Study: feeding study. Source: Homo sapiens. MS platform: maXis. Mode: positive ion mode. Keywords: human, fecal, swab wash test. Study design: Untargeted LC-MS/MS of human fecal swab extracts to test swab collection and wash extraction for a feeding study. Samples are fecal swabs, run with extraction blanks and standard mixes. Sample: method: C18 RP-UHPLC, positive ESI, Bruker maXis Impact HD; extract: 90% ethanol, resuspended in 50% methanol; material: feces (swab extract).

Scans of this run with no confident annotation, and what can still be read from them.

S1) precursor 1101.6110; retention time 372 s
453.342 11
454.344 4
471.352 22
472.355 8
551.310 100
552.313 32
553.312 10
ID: Ion formula probably C60H93O14S2+. Another ion of the same compound would help confirm this. Much of the strong signal is not assigned to this ion.

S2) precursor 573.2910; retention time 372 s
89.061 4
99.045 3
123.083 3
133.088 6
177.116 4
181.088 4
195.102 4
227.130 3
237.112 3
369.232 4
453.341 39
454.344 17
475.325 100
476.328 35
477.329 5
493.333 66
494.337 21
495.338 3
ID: Ion formula probably C30H46NaO7S+. This scan alone may not settle the call. Much of the strong signal is not assigned to this ion.

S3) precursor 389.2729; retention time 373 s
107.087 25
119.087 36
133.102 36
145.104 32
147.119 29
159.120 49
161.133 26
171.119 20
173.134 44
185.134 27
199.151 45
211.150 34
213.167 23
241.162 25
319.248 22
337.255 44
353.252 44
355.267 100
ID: Composition C24H37O4+; not identified further. Class: Steroids and steroid derivatives. This scan alone may not settle the call.
Fragment ions: 107.087 C8H11+; 119.087 C9H11+; 133.102 C10H13+; 147.119 C11H15+; 161.133 C12H17+; 171.119 C13H15+; 173.134 C13H17+; 185.134 C14H17+; 211.150 C16H19+; 241.162 C17H21O+; 353.252 C24H33O2+
Structure candidates, most likely first: 22% 3,12-Diketocholanic acid, CC(CCC(=O)O)C1CCC2C3CCC4CC(=O)CCC4(C)C3CC(=O)C12C as [M+H]+; 5% CC(CCC(=O)O)C1CCC2C3C(=O)C(O)C4CC(O)CCC4(C)C3CCC12C as [M+H-H2O]+; 3% 7-Ketodeoxycholic acid, CC(CCC(=O)O)C1CCC2C3C(=O)CC4CC(O)CCC4(C)C3CC(O)C12C as [M+H-H2O]+; 3% 3,7-Diketocholanic acid, CC(CCC(=O)O)C1CCC2C3C(=O)CC4CC(=O)CCC4(C)C3CCC12C as [M+H]+; 3% CC(CCC(=O)O)C1CCC2C3C(=O)CC4CC(O)CCC4(C)C3C(O)CC12C as [M+H-H2O]+; 64% other

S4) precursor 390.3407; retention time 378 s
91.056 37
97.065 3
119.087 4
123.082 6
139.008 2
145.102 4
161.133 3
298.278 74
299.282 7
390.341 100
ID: Ion C25H44NO2+, likely [M]+ of C25H44NO2; structure open.

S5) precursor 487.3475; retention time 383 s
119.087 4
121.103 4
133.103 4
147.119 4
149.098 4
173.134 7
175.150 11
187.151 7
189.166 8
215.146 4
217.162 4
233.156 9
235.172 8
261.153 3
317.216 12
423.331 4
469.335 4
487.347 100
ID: Ion C30H47O5+, likely [M+H]+ of C30H46O5; structure open. Class: Prenol lipids.
Fragment ions: 119.087 C9H11+; 121.103 C9H13+; 173.134 C13H17+; 175.150 C13H19+; 189.166 C14H21+; 215.146 C15H19O+; 233.156 C15H21O2+; 423.331 C29H43O2+; 469.335 C30H45O4+; 487.347 C30H47O5+ (precursor)

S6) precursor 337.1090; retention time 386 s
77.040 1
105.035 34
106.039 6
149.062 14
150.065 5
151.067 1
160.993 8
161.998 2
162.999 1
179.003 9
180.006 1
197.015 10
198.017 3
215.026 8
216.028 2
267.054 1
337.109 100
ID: Likely Diethylene glycol dibenzoate, O=C(OCCOCCOC(=O)c1ccccc1)c1ccccc1 (C18H18O5, [M+Na]+).

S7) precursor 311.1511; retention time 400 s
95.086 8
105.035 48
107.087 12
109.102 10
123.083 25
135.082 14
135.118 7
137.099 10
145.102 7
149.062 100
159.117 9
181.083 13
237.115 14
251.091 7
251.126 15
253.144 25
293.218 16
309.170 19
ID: Ion formula probably C16H23O6+. This scan alone may not settle the call.
Fragment ions: 95.086 C7H11+; 105.035 C7H5O+; 107.087 C8H11+; 109.102 C8H13+; 135.082 C9H11O+; 135.118 C10H15+; 145.102 C11H13+; 149.062 C9H9O2+; 159.117 C12H15+; 251.091 C13H15O5+; 251.126 C14H19O4+; 253.144 C14H21O4+

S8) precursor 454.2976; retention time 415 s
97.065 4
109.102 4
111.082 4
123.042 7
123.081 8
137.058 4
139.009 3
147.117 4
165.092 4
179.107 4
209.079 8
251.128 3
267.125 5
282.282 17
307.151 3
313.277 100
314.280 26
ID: Tentatively the lipid LPE 16:0 (C21H44NO7P, [M+H]+).
Fragment ions: 109.102 C8H13+; 123.042 C7H7O2+; 123.081 C8H11O+; 209.079 C11H13O4+; 282.282 C18H36NO+; 313.277 C19H37O3+

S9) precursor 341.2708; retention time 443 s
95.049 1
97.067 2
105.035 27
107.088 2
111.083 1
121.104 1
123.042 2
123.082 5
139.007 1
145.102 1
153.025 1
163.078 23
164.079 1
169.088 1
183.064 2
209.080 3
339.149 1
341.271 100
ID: Ion formula probably C20H37O4+. This scan alone may not settle the call.
Fragment ions: 95.049 C6H7O+; 105.035 C7H5O+; 123.042 C7H7O2+; 123.082 C8H11O+; 145.102 C11H13+; 169.088 C9H13O3+; 341.271 C20H37O4+ (precursor)

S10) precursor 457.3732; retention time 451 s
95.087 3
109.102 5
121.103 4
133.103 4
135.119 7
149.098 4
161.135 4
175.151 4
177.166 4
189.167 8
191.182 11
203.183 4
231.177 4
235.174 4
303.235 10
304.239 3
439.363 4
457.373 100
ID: Ion C30H49O3+, likely [M+H]+ of C30H48O3; structure open.

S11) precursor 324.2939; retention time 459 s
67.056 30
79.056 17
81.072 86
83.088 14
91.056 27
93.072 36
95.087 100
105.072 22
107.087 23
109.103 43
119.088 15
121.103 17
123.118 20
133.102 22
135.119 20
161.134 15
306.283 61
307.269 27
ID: Ion formula probably C20H38NO2+.
Fragment ions: 67.056 C5H7+; 79.056 C6H7+; 81.072 C6H9+; 91.056 C7H7+; 95.087 C7H11+; 105.072 C8H9+; 107.087 C8H11+; 109.103 C8H13+; 123.118 C9H15+; 133.102 C10H13+; 135.119 C10H15+; 161.134 C12H17+

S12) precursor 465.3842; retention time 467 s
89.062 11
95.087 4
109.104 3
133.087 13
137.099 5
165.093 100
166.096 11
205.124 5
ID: Ion formula probably C25H53O7+. Much of the strong signal is not assigned to this ion.

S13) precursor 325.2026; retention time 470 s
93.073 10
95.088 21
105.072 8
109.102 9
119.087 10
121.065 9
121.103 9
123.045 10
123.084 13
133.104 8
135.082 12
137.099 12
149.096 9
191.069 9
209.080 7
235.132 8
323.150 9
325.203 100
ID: Ion formula probably C18H29O5+. This scan alone may not settle the call.

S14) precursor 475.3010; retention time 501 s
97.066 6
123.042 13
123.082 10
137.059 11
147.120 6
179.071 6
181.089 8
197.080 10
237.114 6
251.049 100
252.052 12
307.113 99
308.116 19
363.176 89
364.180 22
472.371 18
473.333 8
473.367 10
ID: Ion formula probably C28H44O4P+.

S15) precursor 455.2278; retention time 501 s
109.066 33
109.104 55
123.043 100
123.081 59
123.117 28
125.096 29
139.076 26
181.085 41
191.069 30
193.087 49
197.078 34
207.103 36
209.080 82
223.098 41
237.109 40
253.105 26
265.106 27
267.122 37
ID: Ion C21H36NaO9+, likely [M+Na]+ of C21H36O9; structure open. This scan alone may not settle the call.
Fragment ions: 109.066 C7H9O+; 123.081 C8H11O+; 123.117 C9H15+; 125.096 C8H13O+; 139.076 C8H11O2+; 193.087 C11H13O3+; 197.078 C8H14NaO4+; 207.103 C12H15O3+; 223.098 C12H15O4+; 237.109 C11H18NaO4+; 265.106 C12H18NaO5+

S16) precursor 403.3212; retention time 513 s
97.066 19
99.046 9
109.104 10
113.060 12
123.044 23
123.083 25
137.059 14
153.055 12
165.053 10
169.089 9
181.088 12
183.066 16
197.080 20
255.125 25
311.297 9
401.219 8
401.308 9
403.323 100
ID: Ion formula probably C26H43O3+. This scan alone may not settle the call.

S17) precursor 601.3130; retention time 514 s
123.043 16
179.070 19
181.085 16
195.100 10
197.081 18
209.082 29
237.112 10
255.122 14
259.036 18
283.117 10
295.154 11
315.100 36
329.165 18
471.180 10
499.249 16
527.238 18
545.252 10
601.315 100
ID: Ion formula probably C28H51NaO10P+. This scan alone may not settle the call.
Fragment ions: 197.081 C10H13O4+; 209.082 C11H13O4+; 471.180 C20H33NaO9P+; 527.238 C24H41NaO9P+; 545.252 C24H43NaO10P+; 601.315 C28H51NaO10P+ (precursor)

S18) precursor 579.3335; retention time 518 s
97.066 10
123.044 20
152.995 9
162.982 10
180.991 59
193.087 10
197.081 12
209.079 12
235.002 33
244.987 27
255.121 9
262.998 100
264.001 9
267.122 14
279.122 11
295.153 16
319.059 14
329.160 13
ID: Ion formula probably C28H52O10P+. Another ion of the same compound would help confirm this.
Fragment ions: 97.066 C6H9O+; 123.044 C7H7O2+; 152.995 C3H6O5P+; 180.991 C4H6O6P+; 193.087 C11H13O3+; 197.081 C10H13O4+; 209.079 C11H13O4+; 244.987 C8H6O7P+; 255.121 C13H19O5+; 267.122 C14H19O5+; 279.122 C15H19O5+; 295.153 C16H23O5+; 329.160 C16H25O7+

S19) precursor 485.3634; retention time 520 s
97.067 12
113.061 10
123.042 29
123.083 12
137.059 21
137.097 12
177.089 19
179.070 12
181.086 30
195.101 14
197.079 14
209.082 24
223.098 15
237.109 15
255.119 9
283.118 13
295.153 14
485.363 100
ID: Ion formula probably C31H49O4+.
Fragment ions: 113.061 C6H9O2+; 123.042 C7H7O2+; 137.059 C8H9O2+; 137.097 C9H13O+; 177.089 C11H13O2+; 179.070 C10H11O3+; 181.086 C10H13O3+; 195.101 C11H15O3+; 197.079 C10H13O4+; 209.082 C11H13O4+; 223.098 C12H15O4+; 485.363 C31H49O4+ (precursor)

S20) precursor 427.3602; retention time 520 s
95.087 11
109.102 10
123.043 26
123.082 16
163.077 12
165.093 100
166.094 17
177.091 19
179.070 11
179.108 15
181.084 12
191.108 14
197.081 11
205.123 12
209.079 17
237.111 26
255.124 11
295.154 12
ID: Ion formula probably C29H47O2+. This scan alone may not settle the call.
Fragment ions: 95.087 C7H11+; 109.102 C8H13+; 123.043 C7H7O2+; 123.082 C8H11O+; 163.077 C10H11O2+; 165.093 C10H13O2+; 177.091 C11H13O2+; 179.108 C11H15O2+; 191.108 C12H15O2+; 205.123 C13H17O2+

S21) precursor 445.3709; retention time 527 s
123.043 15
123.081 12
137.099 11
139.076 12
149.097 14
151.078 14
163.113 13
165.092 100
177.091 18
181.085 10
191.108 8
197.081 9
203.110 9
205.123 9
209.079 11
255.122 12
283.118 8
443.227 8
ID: Ion formula probably C29H49O3+. This scan alone may not settle the call.
Fragment ions: 123.043 C7H7O2+; 123.081 C8H11O+; 139.076 C8H11O2+; 149.097 C10H13O+; 163.113 C11H15O+; 165.092 C10H13O2+; 177.091 C11H13O2+; 181.085 C10H13O3+; 191.108 C12H15O2+; 205.123 C13H17O2+

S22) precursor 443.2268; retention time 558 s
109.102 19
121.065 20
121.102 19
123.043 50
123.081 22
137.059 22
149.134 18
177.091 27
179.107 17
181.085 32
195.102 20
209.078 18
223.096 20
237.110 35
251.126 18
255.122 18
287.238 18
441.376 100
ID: Ion formula probably C20H36NaO9+. This scan alone may not settle the call.
Fragment ions: 109.102 C8H13+; 121.065 C8H9O+; 121.102 C9H13+; 123.081 C8H11O+; 149.134 C11H17+; 177.091 C11H13O2+; 179.107 C11H15O2+; 195.102 C11H15O3+; 251.126 C12H20NaO4+; 287.238 C18H32NaO+

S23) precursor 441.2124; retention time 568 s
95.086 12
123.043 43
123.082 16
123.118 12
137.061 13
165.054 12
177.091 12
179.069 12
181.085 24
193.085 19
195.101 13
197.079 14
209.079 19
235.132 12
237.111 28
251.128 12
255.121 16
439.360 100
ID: Ion formula probably C20H34NaO9+. This scan alone may not settle the call.
Fragment ions: 95.086 C7H11+; 123.082 C8H11O+; 123.118 C9H15+; 137.061 C8H9O2+

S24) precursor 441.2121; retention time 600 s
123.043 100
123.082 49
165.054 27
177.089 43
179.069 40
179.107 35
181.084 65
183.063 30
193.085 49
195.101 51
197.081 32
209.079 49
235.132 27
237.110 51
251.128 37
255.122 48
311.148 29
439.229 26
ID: Ion formula probably C20H34NaO9+. This scan alone may not settle the call.
Fragment ions: 123.082 C8H11O+; 179.107 C11H15O2+; 197.081 C10H13O4+

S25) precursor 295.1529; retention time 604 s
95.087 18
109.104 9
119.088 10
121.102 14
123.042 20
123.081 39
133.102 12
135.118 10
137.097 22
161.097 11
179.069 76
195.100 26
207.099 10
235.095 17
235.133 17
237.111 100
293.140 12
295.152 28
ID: Ion formula probably C16H23O5+. This spectrum alone may not be enough to confirm it.
Fragment ions: 95.087 C7H11+; 121.102 C9H13+; 123.042 C7H7O2+; 123.081 C8H11O+; 133.102 C10H13+; 135.118 C10H15+; 137.097 C9H13O+; 161.097 C11H13O+; 179.069 C10H11O3+; 195.100 C11H15O3+; 235.095 C13H15O4+; 235.133 C14H19O3+; 237.111 C13H17O4+; 295.152 C16H23O5+ (precursor)
